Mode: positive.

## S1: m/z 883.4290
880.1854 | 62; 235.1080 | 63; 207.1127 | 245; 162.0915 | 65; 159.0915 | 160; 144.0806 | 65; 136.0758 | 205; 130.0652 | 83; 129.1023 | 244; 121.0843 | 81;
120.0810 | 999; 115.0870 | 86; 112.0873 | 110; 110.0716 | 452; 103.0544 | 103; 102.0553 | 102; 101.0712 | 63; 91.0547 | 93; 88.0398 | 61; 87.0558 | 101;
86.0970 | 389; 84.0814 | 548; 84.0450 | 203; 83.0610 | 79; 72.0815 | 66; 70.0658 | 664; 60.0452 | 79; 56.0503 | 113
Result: Fragments with one fitting formula: 162.0915 C10H12NO+, 136.0758 C8H10NO+, 130.0652 C9H8N+, 129.1023 C6H13N2O+, 120.0810 C8H10N+, 115.0870 C5H11N2O+, 112.0873 C5H10N3+, 110.0716 C5H8N3+, 103.0544 C8H7+, 102.0553 C4H8NO2+, 101.0712 C4H9N2O+, 91.0547 C7H7+, 88.0398 C3H6NO2+, 87.0558 C3H7N2O+, 86.0970 C5H12N+, 84.0814 C5H10N+, 84.0450 C4H6NO+, 83.0610 C4H7N2+, 70.0658 C4H8N+. No formula scored well. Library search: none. RT = 5.5 min

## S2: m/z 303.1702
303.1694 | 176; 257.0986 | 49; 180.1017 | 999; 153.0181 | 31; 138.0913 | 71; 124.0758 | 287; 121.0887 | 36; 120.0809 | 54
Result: Tentative composition C17H23N2O3+. Estimated probability 0.53. RT = 5.6 min.
Annotated peaks: 303.1694 precursor | 180.1017 C10H14NO2+ | 138.0913 C8H12NO+ | 124.0758 C7H10NO+ | 120.0809 C8H10N+

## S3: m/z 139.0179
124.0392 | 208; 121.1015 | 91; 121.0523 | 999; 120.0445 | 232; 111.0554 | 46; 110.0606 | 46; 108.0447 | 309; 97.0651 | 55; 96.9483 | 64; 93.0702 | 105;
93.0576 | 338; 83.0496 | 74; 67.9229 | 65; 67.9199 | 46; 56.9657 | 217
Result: No formula scored well. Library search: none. RT = 5.7 min

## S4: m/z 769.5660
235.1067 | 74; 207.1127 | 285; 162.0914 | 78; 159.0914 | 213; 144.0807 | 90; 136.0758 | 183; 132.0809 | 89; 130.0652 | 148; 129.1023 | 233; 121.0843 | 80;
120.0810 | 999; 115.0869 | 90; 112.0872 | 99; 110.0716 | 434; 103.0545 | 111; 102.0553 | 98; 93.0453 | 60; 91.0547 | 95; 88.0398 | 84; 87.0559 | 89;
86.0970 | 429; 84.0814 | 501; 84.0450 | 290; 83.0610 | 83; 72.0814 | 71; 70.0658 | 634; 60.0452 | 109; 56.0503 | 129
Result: Fragments with one fitting formula: 162.0914 C10H12NO+, 136.0758 C8H10NO+, 132.0809 C9H10N+, 130.0652 C9H8N+, 129.1023 C6H13N2O+, 120.0810 C8H10N+, 115.0869 C5H11N2O+, 112.0872 C5H10N3+, 110.0716 C5H8N3+, 103.0545 C8H7+, 102.0553 C4H8NO2+, 93.0453 C5H5N2+, 91.0547 C7H7+, 88.0398 C3H6NO2+, 87.0559 C3H7N2O+, 86.0970 C5H12N+, 84.0814 C5H10N+, 84.0450 C4H6NO+, 83.0610 C4H7N2+, 72.0814 C4H10N+, 70.0658 C4H8N+. No formula scored well. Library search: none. RT = 5.8 min

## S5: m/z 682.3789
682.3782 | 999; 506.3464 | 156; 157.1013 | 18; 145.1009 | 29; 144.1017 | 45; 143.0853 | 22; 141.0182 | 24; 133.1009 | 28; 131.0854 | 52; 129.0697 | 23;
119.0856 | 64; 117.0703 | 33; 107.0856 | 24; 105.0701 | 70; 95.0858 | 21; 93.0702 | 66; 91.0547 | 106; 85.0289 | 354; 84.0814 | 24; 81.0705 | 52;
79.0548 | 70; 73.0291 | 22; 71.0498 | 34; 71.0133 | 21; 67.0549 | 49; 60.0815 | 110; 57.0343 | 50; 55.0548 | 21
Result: C35H56NO12+; most likely C35H55NO12 as [M+H]+. No structure assigned. Estimated probability 0.70. RT = 6.0 min.
Annotated peaks: 682.3782 precursor | 157.1013 C12H13+ | 145.1009 C11H13+ | 144.1017 C7H14NO2+ | 143.0853 C11H11+ | 141.0182 C6H5O4+ | 133.1009 C10H13+ | 131.0854 C10H11+ | 129.0697 C10H9+ | 119.0856 C9H11+ | 117.0703 C9H9+ | 107.0856 C8H11+ | 105.0701 C8H9+ | 95.0858 C7H11+ | 93.0702 C7H9+ | 91.0547 C7H7+ | 85.0289 C4H5O2+ | 84.0814 C5H10N+ | 81.0705 C6H9+ | 79.0548 C6H7+ | 73.0291 C3H5O2+ | 71.0498 C4H7O+ | 71.0133 C3H3O2+ | 67.0549 C5H7+ | 60.0815 C3H10N+ | 57.0343 C3H5O+ | 55.0548 C4H7+

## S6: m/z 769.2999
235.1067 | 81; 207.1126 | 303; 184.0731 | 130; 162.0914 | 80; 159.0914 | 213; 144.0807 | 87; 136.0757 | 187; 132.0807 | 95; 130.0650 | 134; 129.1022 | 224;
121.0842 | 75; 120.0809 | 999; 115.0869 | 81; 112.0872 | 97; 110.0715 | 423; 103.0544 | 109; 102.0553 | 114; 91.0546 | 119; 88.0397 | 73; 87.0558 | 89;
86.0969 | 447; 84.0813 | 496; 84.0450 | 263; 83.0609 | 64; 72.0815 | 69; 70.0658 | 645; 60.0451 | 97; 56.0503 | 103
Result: Fragments with one fitting formula: 162.0914 C10H12NO+, 136.0757 C8H10NO+, 132.0807 C9H10N+, 130.0650 C9H8N+, 129.1022 C6H13N2O+, 120.0809 C8H10N+, 115.0869 C5H11N2O+, 112.0872 C5H10N3+, 110.0715 C5H8N3+, 103.0544 C8H7+, 102.0553 C4H8NO2+, 91.0546 C7H7+, 88.0397 C3H6NO2+, 87.0558 C3H7N2O+, 86.0969 C5H12N+, 84.0813 C5H10N+, 84.0450 C4H6NO+, 83.0609 C4H7N2+, 70.0658 C4H8N+, 60.0451 C2H6NO+. No formula scored well. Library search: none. RT = 6.1 min

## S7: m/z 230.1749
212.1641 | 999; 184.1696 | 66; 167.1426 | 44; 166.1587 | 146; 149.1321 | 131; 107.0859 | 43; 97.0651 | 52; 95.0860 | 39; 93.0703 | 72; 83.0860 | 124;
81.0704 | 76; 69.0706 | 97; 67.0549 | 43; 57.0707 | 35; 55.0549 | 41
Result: C12H24NO3+; most likely C12H23NO3 as [M+H]+. No structure assigned. RT = 6.1 min

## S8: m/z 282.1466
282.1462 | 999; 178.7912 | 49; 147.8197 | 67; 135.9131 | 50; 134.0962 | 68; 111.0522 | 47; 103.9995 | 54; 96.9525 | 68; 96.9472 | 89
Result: The ion is C13H25KNO3+. Another ion of the same compound would help confirm this. RT = 6.6 min

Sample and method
Source: Homo sapiens
Study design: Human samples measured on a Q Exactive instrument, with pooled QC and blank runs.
Method: Q Exactive
Study: data grenoble-08-06-2020-blabla
